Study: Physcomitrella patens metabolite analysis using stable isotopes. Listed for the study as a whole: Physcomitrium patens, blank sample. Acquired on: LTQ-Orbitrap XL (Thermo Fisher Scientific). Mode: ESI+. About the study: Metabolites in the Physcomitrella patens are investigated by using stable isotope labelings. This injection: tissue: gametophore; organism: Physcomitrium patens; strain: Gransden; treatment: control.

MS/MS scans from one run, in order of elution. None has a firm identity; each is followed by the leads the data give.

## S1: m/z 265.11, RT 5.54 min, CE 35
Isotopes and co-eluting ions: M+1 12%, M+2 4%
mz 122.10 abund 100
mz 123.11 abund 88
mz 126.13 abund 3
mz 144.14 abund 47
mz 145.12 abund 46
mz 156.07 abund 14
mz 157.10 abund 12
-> The ion is C12H17N4OS+. A better scan would help confirm this.

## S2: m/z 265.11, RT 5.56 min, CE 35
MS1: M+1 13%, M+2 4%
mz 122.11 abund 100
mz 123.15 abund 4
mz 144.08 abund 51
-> [M]+ of C12H17N4OS, probably Thiamine, Cc1ncc(C[n+]2csc(CCO)c2C)c(N)n1. A better scan would help confirm this. (p = 0.82).
Ranked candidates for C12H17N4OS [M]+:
- Thiamine, Cc1ncc(C[n+]2csc(CCO)c2C)c(N)n1: 0.82
- something else: 0.18

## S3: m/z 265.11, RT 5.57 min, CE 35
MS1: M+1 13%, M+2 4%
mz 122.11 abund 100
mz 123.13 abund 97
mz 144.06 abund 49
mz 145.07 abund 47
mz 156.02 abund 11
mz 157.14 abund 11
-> The ion is C12H17N4OS+. A better scan would help confirm this.

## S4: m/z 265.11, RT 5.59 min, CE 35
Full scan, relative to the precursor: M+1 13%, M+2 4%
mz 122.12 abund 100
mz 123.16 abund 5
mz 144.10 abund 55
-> The ion is C12H17N4OS+. A better scan would help confirm this.

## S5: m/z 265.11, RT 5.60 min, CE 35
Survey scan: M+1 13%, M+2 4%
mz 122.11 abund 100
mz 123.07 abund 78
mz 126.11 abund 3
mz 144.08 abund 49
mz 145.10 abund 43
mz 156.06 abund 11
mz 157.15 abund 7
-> The ion is C12H17N4OS+. A better scan would help confirm this.

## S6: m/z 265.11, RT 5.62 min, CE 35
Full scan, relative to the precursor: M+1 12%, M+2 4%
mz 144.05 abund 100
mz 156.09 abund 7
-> Ion formula probably C12H17N4OS+.

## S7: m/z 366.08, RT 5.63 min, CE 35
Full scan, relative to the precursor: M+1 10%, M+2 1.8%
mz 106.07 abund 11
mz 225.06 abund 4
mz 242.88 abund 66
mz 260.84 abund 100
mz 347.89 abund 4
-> Reads as inorganic or metal-containing ion. (p = 0.65)

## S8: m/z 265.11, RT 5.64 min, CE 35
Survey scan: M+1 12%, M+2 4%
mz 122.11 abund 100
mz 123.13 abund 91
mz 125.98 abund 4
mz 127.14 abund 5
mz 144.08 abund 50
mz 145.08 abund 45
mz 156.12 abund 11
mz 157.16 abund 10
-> The ion is C12H17N4OS+. A better scan would help confirm this.
